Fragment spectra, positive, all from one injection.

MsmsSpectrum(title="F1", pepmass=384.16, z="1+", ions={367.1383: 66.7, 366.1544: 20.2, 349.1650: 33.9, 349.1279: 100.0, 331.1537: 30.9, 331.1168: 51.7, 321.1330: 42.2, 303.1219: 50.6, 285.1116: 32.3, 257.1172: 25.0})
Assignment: Probably not a sample metabolite as such: calcium adduct ion, CaC13H32N2O6S+. Retention 250 s.

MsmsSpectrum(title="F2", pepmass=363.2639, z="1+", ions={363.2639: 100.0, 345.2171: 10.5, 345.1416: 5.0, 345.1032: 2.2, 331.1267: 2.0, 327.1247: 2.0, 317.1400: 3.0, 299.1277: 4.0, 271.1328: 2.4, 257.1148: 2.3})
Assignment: Unknown. Retention 250 s.

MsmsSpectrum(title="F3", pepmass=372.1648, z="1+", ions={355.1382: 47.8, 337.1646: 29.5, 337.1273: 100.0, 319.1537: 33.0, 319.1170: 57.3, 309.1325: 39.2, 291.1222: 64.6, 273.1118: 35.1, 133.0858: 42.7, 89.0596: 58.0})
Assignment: By mass alone: 89.0596 C4H9O2+. Commonly read as 89.0596 (polyethylene glycol unit), though other structures fit. Retention 251 s.

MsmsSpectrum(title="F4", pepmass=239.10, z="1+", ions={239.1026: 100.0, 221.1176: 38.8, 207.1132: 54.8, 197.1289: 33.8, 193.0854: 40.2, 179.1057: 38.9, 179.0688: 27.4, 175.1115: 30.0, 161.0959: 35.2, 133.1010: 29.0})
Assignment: No confident match or formula. Retention 252 s.

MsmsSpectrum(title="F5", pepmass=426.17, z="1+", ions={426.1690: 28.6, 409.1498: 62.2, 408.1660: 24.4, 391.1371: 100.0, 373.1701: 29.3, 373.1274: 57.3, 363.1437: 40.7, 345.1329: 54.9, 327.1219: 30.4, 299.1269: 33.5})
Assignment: Not annotated. Retention 252 s.

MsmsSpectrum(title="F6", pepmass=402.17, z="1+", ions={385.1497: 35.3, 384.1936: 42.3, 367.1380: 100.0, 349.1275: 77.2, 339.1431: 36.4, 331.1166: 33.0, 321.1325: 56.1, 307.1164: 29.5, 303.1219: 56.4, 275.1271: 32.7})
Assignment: Probably not a sample metabolite as such: calcium adduct ion, CaC13H34N2O7S+. Retention 253 s.

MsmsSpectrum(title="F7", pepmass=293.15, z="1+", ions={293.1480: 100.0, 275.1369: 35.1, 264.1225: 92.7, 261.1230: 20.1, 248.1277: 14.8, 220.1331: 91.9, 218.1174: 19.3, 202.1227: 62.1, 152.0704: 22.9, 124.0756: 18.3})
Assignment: By mass alone: 152.0704 C8H10NO2+, 124.0756 C7H10NO+. Retention 253 s.

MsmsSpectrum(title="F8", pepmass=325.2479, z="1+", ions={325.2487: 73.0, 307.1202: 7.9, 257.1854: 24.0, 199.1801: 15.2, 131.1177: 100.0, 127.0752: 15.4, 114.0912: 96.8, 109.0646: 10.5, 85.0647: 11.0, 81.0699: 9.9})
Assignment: By mass alone: 131.1177 C6H15N2O+, 127.0752 C7H11O2+, 114.0912 C6H12NO+, 109.0646 C7H9O+, 85.0647 C5H9O+, 81.0699 C6H9+. Retention 254 s.

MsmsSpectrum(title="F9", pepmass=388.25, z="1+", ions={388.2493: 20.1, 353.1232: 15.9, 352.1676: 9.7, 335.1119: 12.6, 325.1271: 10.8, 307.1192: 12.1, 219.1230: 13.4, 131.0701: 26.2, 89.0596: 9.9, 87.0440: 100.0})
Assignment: By mass alone: 131.0701 C6H11O3+, 89.0596 C4H9O2+, 87.0440 C4H7O2+. Retention 255 s.

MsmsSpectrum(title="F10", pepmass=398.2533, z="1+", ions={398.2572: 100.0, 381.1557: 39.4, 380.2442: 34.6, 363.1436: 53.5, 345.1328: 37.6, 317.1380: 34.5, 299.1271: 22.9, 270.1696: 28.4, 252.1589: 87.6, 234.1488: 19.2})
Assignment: Unknown. Retention 257 s.

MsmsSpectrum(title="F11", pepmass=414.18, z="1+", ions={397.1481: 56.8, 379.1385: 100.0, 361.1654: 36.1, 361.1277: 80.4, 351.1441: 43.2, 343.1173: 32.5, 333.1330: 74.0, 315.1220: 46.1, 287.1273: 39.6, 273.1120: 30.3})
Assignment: Likely metal adduct ion. Retention 258 s.

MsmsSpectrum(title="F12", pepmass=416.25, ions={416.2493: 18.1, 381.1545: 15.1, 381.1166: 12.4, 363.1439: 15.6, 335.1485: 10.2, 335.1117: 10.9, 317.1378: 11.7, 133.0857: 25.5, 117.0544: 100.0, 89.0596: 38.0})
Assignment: By mass alone: 117.0544 C5H9O3+, 89.0596 C4H9O2+. Commonly read as 89.0596 (polyethylene glycol unit), though other structures fit. Retention 258 s.

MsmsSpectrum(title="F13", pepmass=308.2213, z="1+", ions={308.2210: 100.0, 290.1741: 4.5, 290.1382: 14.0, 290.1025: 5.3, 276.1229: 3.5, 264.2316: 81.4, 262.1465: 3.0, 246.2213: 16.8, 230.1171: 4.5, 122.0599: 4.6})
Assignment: By mass alone: 122.0599 C7H8NO+. Retention 258 s.

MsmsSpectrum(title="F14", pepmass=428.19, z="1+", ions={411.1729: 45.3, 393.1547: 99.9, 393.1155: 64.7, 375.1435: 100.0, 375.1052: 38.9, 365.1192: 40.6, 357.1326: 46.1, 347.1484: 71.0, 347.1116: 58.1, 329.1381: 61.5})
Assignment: Unknown. Retention 259 s.

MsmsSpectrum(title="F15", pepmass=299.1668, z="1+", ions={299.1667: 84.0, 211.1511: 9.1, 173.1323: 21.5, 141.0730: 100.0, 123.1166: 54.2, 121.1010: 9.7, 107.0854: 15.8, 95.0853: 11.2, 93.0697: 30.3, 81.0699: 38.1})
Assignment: By mass alone: 123.1166 C9H15+, 121.1010 C9H13+, 107.0854 C8H11+, 95.0853 C7H11+, 93.0697 C7H9+, 81.0699 C6H9+. Retention 259 s.

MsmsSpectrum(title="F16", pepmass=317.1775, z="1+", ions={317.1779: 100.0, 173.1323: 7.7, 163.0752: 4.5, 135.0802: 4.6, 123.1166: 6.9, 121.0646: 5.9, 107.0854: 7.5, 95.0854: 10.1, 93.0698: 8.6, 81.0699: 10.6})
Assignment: By mass alone: 173.1323 C13H17+, 123.1166 C9H15+, 107.0854 C8H11+, 95.0854 C7H11+, 93.0698 C7H9+, 81.0699 C6H9+. Retention 262 s.

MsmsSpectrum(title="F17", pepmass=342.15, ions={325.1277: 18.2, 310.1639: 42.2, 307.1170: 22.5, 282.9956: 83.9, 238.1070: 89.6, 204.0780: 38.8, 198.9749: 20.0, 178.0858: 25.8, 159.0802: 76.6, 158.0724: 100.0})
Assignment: Probably not a sample metabolite as such: calcium adduct ion, CaC16H29NO2Cl+. Retention 265 s.

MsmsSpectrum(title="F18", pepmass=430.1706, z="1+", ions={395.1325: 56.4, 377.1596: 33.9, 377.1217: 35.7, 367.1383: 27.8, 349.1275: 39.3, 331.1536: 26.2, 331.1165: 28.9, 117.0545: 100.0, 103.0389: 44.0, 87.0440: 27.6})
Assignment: By mass alone: 117.0545 C5H9O3+, 103.0389 C4H7O3+, 87.0440 C4H7O2+. Retention 266 s.

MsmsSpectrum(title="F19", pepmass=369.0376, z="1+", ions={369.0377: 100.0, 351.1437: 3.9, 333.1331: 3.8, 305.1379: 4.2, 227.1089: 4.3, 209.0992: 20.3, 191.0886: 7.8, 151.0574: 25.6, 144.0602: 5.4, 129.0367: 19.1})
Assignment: Unassigned. Retention 269 s.

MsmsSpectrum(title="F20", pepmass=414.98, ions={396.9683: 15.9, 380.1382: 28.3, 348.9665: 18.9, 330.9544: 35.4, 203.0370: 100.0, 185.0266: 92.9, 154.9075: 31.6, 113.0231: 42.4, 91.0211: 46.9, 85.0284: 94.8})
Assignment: By mass alone: 113.0231 C5H5O3+, 85.0284 C4H5O2+. Retention 270 s.

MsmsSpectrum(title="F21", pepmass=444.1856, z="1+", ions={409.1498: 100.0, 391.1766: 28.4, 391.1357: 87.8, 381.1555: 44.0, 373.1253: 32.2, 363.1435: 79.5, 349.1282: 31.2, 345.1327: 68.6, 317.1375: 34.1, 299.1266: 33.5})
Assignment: Not annotated. Retention 272 s.

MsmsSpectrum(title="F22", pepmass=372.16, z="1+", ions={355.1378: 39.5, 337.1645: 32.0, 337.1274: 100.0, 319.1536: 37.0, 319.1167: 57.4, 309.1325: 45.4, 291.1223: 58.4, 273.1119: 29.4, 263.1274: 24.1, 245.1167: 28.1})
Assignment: Probably not a sample metabolite as such: calcium adduct ion, CaC12H32N2O6S+. Retention 273 s.

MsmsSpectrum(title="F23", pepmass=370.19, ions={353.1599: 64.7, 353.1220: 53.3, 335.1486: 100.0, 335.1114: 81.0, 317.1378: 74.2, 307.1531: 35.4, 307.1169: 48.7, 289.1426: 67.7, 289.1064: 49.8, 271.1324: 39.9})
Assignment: Probably not a sample metabolite as such: calcium adduct ion, CaC17H32NO5+. Retention 273 s.

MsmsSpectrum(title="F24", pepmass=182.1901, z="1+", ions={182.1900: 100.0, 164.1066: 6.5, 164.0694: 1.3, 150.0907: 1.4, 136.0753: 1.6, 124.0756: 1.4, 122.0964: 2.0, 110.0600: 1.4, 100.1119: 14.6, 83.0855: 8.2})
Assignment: By mass alone: 100.1119 C6H14N+, 83.0855 C6H11+. Retention 274 s.

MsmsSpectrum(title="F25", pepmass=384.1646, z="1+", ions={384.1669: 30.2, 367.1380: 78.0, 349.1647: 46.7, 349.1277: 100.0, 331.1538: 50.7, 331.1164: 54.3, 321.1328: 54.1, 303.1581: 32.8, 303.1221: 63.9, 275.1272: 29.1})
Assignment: No annotation. Retention 274 s.

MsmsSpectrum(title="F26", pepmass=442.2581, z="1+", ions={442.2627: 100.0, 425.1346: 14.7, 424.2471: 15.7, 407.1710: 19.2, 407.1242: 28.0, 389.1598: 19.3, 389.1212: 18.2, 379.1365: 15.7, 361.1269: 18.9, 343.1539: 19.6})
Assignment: Not annotated. Retention 276 s.

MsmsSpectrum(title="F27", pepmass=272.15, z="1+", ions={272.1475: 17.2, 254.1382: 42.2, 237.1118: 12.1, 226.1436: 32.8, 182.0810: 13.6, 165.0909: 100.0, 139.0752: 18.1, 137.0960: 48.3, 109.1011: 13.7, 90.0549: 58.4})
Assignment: By mass alone: 137.0960 C9H13O+, 109.1011 C8H13+, 90.0549 C3H8NO2+. Retention 276 s.

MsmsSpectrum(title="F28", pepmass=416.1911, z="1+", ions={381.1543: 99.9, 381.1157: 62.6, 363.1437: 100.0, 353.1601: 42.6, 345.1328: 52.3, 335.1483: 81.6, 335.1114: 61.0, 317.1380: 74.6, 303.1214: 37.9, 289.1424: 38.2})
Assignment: Unknown. Retention 277 s.

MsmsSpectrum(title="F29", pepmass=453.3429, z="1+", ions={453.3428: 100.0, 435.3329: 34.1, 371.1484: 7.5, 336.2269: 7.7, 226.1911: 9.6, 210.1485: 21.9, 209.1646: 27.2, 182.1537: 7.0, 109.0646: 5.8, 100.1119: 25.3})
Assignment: By mass alone: 109.0646 C7H9O+, 100.1119 C6H14N+. Retention 277 s.

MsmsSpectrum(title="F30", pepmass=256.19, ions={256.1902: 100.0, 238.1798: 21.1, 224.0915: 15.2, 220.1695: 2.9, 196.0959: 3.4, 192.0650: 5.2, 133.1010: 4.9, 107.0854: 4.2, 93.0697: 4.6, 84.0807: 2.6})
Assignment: By mass alone: 107.0854 C8H11+, 93.0697 C7H9+, 84.0807 C5H10N+. Retention 280 s.

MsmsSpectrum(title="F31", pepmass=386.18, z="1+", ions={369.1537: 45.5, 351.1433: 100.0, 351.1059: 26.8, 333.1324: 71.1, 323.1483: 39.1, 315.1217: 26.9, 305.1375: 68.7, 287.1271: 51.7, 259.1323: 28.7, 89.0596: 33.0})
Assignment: By mass alone: 89.0596 C4H9O2+. Commonly read as 89.0596 (polyethylene glycol unit), though other structures fit. Retention 281 s.

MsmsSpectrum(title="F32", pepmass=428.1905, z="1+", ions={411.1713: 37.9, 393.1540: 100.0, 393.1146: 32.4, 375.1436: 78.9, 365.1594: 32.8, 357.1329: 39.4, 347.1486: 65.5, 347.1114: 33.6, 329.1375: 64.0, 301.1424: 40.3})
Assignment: No confident match or formula. Retention 281 s.

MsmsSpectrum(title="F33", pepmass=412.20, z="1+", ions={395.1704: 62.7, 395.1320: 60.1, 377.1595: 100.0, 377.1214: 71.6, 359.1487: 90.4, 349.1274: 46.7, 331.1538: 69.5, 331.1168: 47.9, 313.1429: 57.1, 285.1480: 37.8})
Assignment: Unassigned. Retention 283 s.

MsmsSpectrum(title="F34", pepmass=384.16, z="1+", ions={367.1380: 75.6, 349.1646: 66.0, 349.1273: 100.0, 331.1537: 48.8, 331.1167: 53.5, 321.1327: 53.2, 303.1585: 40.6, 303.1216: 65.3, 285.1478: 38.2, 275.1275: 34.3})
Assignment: Probably not a sample metabolite as such: calcium adduct ion, CaC13H32N2O6S+. Retention 283 s.
